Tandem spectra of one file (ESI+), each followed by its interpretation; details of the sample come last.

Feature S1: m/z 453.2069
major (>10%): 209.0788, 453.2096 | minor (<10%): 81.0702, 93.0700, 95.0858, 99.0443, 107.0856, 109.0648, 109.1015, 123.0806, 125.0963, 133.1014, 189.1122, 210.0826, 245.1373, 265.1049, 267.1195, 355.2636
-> Likely formula C21H34O9 ([M+Na]+, ion C21H34NaO9+). Confidence 0.85. Retention 176 s.
Annotated peaks: 81.0702 = C6H9+ | 93.0700 = C7H9+ | 95.0858 = C7H11+ | 99.0443 = C5H7O2+ | 107.0856 = C8H11+ | 109.0648 = C7H9O+ | 109.1015 = C8H13+ | 123.0806 = C8H11O+ | 125.0963 = C8H13O+ | 133.1014 = C10H13+ | 189.1122 = C9H17O4+ | 209.0788 = C9H14NaO4+ | 265.1049 = C12H18NaO5+ | 267.1195 = C12H20NaO5+ | 453.2096 = precursor

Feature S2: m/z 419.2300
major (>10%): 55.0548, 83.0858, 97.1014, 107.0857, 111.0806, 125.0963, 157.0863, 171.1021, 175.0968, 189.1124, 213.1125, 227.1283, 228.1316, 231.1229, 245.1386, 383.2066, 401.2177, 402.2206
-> Tentative composition C20H35O9+. Retention 176 s.
Annotated peaks: 55.0548 = C4H7+ | 83.0858 = C6H11+ | 97.1014 = C7H13+ | 107.0857 = C8H11+ | 111.0806 = C7H11O+ | 125.0963 = C8H13O+ | 157.0863 = C8H13O3+ | 171.1021 = C9H15O3+ | 175.0968 = C8H15O4+ | 189.1124 = C9H17O4+ | 213.1125 = C11H17O4+ | 227.1283 = C12H19O4+ | 231.1229 = C11H19O5+ | 245.1386 = C12H21O5+ | 383.2066 = C20H31O7+ (loss of 2 H2O) | 401.2177 = C20H33O8+ (loss of H2O)

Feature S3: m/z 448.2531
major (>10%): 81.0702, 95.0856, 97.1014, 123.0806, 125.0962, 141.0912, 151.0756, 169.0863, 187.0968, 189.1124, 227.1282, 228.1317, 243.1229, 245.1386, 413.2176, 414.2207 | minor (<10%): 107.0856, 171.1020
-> Tentative composition C21H38NO9+. Retention 176 s.
Annotated peaks: 81.0702 = C6H9+ | 95.0856 = C7H11+ | 97.1014 = C7H13+ | 107.0856 = C8H11+ | 123.0806 = C8H11O+ | 125.0962 = C8H13O+ | 141.0912 = C8H13O2+ | 151.0756 = C9H11O2+ | 169.0863 = C9H13O3+ | 171.1020 = C9H15O3+ | 187.0968 = C9H15O4+ | 189.1124 = C9H17O4+ | 227.1282 = C12H19O4+ | 243.1229 = C12H19O5+ | 245.1386 = C12H21O5+ | 413.2176 = C21H33O8+ (loss of H2O + NH3)

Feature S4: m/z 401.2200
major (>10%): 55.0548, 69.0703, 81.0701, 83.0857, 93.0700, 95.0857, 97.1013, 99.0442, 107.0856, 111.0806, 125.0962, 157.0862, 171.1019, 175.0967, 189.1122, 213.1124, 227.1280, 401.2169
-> Tentative composition C20H33O8+. Confidence 0.70. Retention 175 s.
Annotated peaks: 55.0548 = C4H7+ | 69.0703 = C5H9+ | 81.0701 = C6H9+ | 83.0857 = C6H11+ | 93.0700 = C7H9+ | 95.0857 = C7H11+ | 97.1013 = C7H13+ | 99.0442 = C5H7O2+ | 107.0856 = C8H11+ | 111.0806 = C7H11O+ | 125.0962 = C8H13O+ | 157.0862 = C8H13O3+ | 171.1019 = C9H15O3+ | 175.0967 = C8H15O4+ | 189.1122 = C9H17O4+ | 213.1124 = C11H17O4+ | 227.1280 = C12H19O4+ | 401.2169 = precursor

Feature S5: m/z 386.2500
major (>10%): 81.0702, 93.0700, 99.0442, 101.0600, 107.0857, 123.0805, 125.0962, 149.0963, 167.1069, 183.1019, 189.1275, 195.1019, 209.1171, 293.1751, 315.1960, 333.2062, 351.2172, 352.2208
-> By mass alone: 107.0857 C8H11+, 93.0700 C7H9+, 81.0702 C6H9+. Retention 175 s.

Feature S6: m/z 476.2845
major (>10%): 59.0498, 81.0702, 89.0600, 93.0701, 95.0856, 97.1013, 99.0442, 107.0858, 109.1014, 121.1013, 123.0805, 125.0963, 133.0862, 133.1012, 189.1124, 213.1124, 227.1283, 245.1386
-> Likely formula C23H38O9 ([M+NH4]+, ion C23H42NO9+). This scan alone may not settle the call. Confidence 0.71. Retention 177 s.
Annotated peaks: 59.0498 = C3H7O+ | 81.0702 = C6H9+ | 89.0600 = C4H9O2+ | 93.0701 = C7H9+ | 95.0856 = C7H11+ | 97.1013 = C7H13+ | 99.0442 = C5H7O2+ | 107.0858 = C8H11+ | 109.1014 = C8H13+ | 121.1013 = C9H13+ | 123.0805 = C8H11O+ | 125.0963 = C8H13O+ | 133.0862 = C6H13O3+ | 133.1012 = C10H13+ | 189.1124 = C9H17O4+ | 213.1124 = C11H17O4+ | 227.1283 = C12H19O4+ | 245.1386 = C12H21O5+

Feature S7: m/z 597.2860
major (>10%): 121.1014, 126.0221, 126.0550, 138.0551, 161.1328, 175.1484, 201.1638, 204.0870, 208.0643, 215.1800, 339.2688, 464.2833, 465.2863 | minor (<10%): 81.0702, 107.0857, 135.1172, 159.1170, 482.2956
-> Tentative composition C26H49N2O9S2+. Confidence 0.51. Retention 176 s.
Annotated peaks: 81.0702 = C6H9+ | 107.0857 = C8H11+ | 121.1014 = C9H13+ | 126.0221 = C2H8NO3S+ | 126.0550 = C6H8NO2+ | 135.1172 = C10H15+ | 138.0551 = C7H8NO2+ | 159.1170 = C12H15+ | 161.1328 = C12H17+ | 175.1484 = C13H19+ | 201.1638 = C15H21+ | 208.0643 = C7H14NO4S+ | 215.1800 = C16H23+ | 339.2688 = C24H35O+ | 464.2833 = C22H42NO9+ | 482.2956 = C23H48NO5S2+
Chance of each structure for C26H45NO9S2 [M+NH4]+: Taurochenodeoxycholic acid 3-sulfate, CC(CCC(=O)NCCS(=O)(=O)O)C1CCC2C3C(O)CC4CC(OS(=O)(=O)O)CCC4(C)C3CCC12C 0.21 | Taurochenodeoxycholic acid 7-sulfate, CC(CCC(=O)NCCS(=O)(=O)O)C1CCC2C3C(OS(=O)(=O)O)CC4CC(O)CCC4(C)C3CCC12C 0.04 | not listed 0.75

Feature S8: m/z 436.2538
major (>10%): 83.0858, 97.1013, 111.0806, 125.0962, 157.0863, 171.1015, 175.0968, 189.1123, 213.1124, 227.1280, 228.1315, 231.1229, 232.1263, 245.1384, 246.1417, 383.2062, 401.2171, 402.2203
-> Tentative composition C20H38NO9+. Retention 175 s.
Annotated peaks: 83.0858 = C6H11+ | 97.1013 = C7H13+ | 111.0806 = C7H11O+ | 125.0962 = C8H13O+ | 157.0863 = C8H13O3+ | 171.1015 = C9H15O3+ | 175.0968 = C8H15O4+ | 189.1123 = C9H17O4+ | 213.1124 = C11H17O4+ | 227.1280 = C12H19O4+ | 231.1229 = C11H19O5+ | 245.1384 = C12H21O5+ | 383.2062 = C20H31O7+ (loss of 2 H2O + NH3) | 401.2171 = C20H33O8+ (loss of H2O + NH3)

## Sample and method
Sample origin: Homo sapiens
Instrument: Q Exactive
Study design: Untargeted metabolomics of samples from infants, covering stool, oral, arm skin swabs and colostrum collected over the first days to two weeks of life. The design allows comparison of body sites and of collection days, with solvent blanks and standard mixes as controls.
Sample metadata: material: feces; extract: ethanol-water (9:1); time: day 2; method: C18 reverse phase, positive ESI, Q Exactive
Tags: SEED, untargeted metabolomics, fecal
